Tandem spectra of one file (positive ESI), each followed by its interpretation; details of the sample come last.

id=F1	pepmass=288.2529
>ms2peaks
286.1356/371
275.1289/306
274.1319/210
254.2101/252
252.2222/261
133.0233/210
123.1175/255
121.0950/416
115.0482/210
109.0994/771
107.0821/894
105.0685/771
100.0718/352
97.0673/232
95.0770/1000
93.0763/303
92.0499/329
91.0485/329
Ion formula probably C16H34NO3+. Much of the strong signal is not assigned to this ion. Eluted at 715 s.

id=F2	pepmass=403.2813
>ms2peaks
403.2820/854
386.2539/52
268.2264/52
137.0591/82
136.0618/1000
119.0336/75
Tentative formulas, best first: C20H39N2O6+, score 0.69. Assuming C20H39N2O6+: fragment formulas: 386.2539 C20H36NO6+, 268.2264 C16H30NO2+, 137.0591 C8H9O2+, 119.0336 C4H7O4+. Eluted at 706 s.

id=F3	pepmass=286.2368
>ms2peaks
286.2399/565
284.1593/22
271.0956/23
270.2142/26
269.2308/328
269.1269/21
268.2279/1000 C16H30NO2+ loss of H2O
267.0597/22
132.0544/28
121.1008/30
119.0827/21
109.0945/35
107.0688/27
105.0701/83 C8H9+
96.0869/27
95.0818/73
93.0613/30
Likely formula C16H31NO3 ([M+H]+, ion C16H32NO3+). (p = 0.89). Eluted at 694 s.
Chance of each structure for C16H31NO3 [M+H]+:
  CC1NC(CCCCCCCCCC(=O)O)CCC1O (in silico) 0.14
  not listed 0.86

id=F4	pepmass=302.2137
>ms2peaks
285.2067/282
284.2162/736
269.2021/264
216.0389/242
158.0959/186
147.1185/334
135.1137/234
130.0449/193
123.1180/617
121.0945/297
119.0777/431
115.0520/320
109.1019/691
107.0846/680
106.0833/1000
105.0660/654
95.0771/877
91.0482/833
Fragments with one fitting formula: 123.1180 C9H15+, 109.1019 C8H13+. Eluted at 724 s.

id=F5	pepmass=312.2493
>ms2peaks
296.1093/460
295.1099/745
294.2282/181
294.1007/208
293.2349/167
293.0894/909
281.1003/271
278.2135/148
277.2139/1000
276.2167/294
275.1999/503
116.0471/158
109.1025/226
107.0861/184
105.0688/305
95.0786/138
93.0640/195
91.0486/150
Fragments with one fitting formula: 109.1025 C8H13+, 107.0861 C8H11+. Eluted at 690 s.

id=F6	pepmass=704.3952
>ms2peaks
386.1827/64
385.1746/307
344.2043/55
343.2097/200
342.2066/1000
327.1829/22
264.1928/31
Tentative formulas, best first: C45H54NO6+, score 0.09. Eluted at 725 s.

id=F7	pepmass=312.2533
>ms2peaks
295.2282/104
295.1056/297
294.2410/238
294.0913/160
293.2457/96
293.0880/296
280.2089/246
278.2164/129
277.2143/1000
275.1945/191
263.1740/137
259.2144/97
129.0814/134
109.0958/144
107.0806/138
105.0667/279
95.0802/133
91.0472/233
The ion is C18H34NO3+. Much of the strong signal is not assigned to this ion. Eluted at 693 s.

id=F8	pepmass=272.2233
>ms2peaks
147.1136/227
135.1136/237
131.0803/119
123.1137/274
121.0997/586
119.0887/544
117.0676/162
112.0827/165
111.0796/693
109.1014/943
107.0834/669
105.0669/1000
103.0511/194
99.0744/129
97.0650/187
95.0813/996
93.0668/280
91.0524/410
Likely formula C15H26O3 ([M+NH4]+, ion C15H30NO3+). Much of the strong signal is not assigned to this ion. Eluted at 686 s.

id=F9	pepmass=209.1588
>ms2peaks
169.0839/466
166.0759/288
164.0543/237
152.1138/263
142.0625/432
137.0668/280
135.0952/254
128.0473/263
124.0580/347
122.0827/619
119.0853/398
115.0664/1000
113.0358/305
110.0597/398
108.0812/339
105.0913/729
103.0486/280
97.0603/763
Fragments with one fitting formula: 105.0913 C5H13O2+. Eluted at 700 s.

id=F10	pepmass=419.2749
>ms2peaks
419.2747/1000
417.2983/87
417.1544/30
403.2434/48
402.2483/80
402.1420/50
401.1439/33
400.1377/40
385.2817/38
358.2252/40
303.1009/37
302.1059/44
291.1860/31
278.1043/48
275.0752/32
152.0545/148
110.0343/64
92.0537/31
Mass differences fit NH3 to 402.2483, H2S to 385.2817. Eluted at 683 s.

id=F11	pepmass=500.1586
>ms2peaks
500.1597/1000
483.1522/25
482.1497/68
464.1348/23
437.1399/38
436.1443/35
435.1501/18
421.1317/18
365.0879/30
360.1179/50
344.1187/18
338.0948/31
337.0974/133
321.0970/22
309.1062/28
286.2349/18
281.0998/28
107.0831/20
Tentative formulas, best first: C22H30NO10S+, score 0.23. Mass differences fit 2 H2O to 464.1348. Eluted at 701 s.

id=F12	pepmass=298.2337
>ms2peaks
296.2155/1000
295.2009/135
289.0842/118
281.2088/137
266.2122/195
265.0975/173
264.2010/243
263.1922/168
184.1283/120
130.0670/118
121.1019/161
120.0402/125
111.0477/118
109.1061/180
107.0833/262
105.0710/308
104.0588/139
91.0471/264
Tentative formulas, best first: C16H32N3S+, score 0.11. Fragments with one fitting formula: 121.1019 C9H13+. Eluted at 698 s.

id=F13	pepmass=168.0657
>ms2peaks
168.0648/496 C8H10NO3+ precursor
152.0764/67
150.0572/784
149.1062/64
127.0580/141
126.0551/751 C6H8NO2+ loss of C2H2O
123.0708/128
122.0588/1000 C7H8NO+ loss of CH2O2
121.0507/124
120.0423/125 C7H6NO+ loss of CH4O2
111.0288/164
109.0597/61
104.0485/250 C7H6N+ loss of CH2O2 + H2O
98.0554/128
97.0283/79 C5H5O2+ loss of C3H5NO
96.0410/427
95.0584/100
94.0653/472 C6H8N+ loss of C2H2O3
Ion formula probably C8H10NO3+. (p = 0.53). Eluted at 721 s.

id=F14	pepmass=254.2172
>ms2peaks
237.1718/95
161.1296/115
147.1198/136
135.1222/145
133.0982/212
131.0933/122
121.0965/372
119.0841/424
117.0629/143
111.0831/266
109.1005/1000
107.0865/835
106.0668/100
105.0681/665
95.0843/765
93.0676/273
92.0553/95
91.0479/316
No annotation. Eluted at 685 s.

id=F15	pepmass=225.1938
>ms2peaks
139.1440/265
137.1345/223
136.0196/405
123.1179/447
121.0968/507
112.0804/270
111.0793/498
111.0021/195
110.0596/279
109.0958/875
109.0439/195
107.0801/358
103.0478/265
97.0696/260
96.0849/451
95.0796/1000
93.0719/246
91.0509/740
Unassigned. Eluted at 689 s.

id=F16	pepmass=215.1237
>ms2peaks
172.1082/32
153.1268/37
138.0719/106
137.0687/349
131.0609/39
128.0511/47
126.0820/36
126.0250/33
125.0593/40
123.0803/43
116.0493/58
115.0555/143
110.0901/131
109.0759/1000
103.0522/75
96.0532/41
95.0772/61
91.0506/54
Tentative formulas, best first: C10H19N2OS+, score 0.08. Eluted at 704 s.

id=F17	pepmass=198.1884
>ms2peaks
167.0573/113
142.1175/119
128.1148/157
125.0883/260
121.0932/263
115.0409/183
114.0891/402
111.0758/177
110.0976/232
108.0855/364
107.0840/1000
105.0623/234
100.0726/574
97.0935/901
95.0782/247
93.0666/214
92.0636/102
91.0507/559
Fragments with one fitting formula: 110.0976 C7H12N+. Eluted at 715 s.

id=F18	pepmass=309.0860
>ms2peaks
309.0865/1000 C17H13N2O4+ precursor
293.2189/39
292.2198/55
292.0771/32
291.2044/21
291.0771/141 C17H11N2O3+ loss of H2O
282.0969/79
281.0919/596 C16H13N2O3+ loss of CO
276.1982/18
275.2014/129
264.0828/164
263.0814/892 C16H11N2O2+ loss of CH2O2
206.0827/23
107.0787/26
105.0694/38
95.0780/25
[M+H]+ of C17H12N2O4, probably Flazin, O=C(O)c1cc2c([nH]c3ccccc32)c(-c2ccc(CO)o2)n1. (p = 0.73). Eluted at 718 s.
Chance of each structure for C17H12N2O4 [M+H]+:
  Flazin, O=C(O)c1cc2c([nH]c3ccccc32)c(-c2ccc(CO)o2)n1 0.73
  not listed 0.27

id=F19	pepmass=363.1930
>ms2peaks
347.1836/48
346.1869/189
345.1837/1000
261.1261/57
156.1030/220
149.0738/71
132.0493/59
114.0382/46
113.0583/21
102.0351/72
Tentative formulas, best first: C16H31N2O5S+, score 0.09. Fragments with one fitting formula: 156.1030 C8H14NO2+. Eluted at 713 s.

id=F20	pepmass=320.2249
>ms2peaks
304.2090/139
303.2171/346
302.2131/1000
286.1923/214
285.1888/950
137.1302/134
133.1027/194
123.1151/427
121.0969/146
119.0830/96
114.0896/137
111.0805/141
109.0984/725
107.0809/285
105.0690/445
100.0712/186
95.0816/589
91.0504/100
Mass differences fit H2O to 302.2131, H2O + NH3 to 285.1888. Eluted at 719 s.

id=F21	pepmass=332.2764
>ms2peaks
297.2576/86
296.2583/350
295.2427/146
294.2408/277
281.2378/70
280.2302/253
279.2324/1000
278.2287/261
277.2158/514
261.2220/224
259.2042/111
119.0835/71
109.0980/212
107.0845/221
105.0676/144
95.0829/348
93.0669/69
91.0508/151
Tentative formulas, best first: C18H38NO4+, score 0.09. Eluted at 701 s.

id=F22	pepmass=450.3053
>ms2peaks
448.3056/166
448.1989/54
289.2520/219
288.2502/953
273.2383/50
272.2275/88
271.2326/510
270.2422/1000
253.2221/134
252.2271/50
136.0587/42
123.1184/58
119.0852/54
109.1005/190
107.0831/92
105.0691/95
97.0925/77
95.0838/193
Mass differences fit C6H10O5 to 288.2502, C6H12O6 to 270.2422. Eluted at 716 s.

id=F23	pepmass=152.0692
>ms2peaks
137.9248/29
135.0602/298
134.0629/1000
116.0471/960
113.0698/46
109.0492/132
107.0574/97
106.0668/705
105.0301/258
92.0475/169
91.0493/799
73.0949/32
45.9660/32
Mass differences fit 2 H2O to 116.0471, C2H4O2 to 92.0475. Eluted at 710 s.

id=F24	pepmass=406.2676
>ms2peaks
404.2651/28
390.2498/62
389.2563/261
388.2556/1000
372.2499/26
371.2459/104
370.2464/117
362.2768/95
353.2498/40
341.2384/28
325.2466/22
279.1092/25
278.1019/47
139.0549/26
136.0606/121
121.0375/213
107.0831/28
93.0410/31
Tentative formulas, best first: C20H37N3NaO4+, score 0.12. Mass differences fit H2O to 388.2556, 2 H2O to 370.2464. Eluted at 700 s.

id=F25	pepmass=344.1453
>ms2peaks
344.1452/269 C19H22NO5+ precursor
328.1359/85
309.1954/95
293.2067/114
292.1993/56
291.2007/68
275.2019/120
273.1950/81
177.0580/200
145.0280/156 C9H5O2+
129.0661/56
119.0542/167
118.0423/81
117.0331/1000 C8H5O+
107.0832/117 C8H11+
105.0677/128 C8H9+
91.0494/303
89.0324/55
Tentatively n-feruloyl-3-methoxytyramine, COc1cc(C=CC(=O)NCCc2ccc(O)c(OC)c2)ccc1O (C19H21NO5, [M+H]+). This scan alone may not settle the call. (p = 0.57). Eluted at 689 s.
Chance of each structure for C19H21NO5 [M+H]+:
  n-feruloyl-3-methoxytyramine, COc1cc(C=CC(=O)NCCc2ccc(O)c(OC)c2)ccc1O 0.57
  not listed 0.43

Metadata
Organism or sample type: Bacteria (unidentified marine isolate)
Mass spectrometer: micrOTOF-Q II
Insecticidal activity class: C
Extract: ethyl acetate
Method: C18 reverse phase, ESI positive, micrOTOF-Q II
Material: bacterial culture extract
Medium: A1 liquid medium
Study: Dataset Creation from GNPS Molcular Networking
